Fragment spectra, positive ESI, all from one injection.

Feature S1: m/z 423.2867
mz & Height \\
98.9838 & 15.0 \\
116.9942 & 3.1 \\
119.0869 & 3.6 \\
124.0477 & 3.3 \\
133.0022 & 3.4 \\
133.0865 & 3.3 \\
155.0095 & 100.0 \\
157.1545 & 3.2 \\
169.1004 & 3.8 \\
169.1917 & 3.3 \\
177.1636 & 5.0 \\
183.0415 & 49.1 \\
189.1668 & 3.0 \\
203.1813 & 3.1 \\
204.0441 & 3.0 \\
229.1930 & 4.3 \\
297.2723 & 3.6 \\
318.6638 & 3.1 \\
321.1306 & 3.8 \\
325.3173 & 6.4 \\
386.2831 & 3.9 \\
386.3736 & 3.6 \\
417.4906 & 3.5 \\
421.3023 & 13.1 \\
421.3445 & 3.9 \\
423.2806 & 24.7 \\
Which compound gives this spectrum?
Likely formula C21H43O6P ([M+H]+, ion C21H44O6P+). It comes off at 9.6 min.
Peaks:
98.9838 = H4O4P+
155.0095 = C3H8O5P+
177.1636 = C13H21+
183.0415 = C5H12O5P+

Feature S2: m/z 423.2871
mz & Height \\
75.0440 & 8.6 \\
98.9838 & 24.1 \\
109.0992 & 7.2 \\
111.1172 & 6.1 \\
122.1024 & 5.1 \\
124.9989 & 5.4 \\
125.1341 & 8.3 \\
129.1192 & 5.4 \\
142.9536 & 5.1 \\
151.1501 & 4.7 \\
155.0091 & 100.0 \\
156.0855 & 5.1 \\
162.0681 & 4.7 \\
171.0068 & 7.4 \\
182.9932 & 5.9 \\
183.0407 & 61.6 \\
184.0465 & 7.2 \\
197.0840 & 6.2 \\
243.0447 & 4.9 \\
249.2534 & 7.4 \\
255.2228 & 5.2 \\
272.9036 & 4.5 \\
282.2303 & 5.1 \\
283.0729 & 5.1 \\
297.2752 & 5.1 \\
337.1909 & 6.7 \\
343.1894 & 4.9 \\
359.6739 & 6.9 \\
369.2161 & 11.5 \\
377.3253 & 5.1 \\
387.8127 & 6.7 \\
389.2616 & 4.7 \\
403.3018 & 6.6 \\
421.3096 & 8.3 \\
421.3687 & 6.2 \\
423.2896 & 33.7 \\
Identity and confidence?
Best ion formula, uncertain: C21H44O6P+. It comes off at 9.6 min.
Peaks:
75.0440 = C3H7O2+
98.9838 = H4O4P+
111.1172 = C8H15+
124.9989 = C2H6O4P+
155.0091 = C3H8O5P+
183.0407 = C5H12O5P+
423.2896 = C21H44O6P+ (precursor)

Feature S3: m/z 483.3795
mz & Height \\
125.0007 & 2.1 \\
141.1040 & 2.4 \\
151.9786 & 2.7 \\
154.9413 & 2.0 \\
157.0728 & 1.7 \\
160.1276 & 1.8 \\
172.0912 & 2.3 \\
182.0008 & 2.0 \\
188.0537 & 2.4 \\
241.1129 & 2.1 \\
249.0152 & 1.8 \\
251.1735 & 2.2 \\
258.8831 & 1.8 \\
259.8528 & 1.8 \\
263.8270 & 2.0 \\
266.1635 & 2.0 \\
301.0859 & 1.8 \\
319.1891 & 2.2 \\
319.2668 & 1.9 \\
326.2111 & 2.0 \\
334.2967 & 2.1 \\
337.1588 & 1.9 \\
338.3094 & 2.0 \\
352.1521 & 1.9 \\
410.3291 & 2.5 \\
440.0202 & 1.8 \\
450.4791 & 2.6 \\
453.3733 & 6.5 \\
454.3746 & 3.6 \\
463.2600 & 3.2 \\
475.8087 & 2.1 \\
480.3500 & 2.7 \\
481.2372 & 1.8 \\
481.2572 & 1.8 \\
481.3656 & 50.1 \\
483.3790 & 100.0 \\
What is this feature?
Best ion formula, uncertain: C30H52NaO3+. It comes off at 9.6 min.

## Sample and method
Organism: Mus musculus
Acquired on: Bruker impact HD (Q-TOF)
Preparation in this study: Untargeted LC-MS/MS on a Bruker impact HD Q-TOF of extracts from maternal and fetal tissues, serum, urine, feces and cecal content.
Time: embryonic day 17.5
Material: feces
Study: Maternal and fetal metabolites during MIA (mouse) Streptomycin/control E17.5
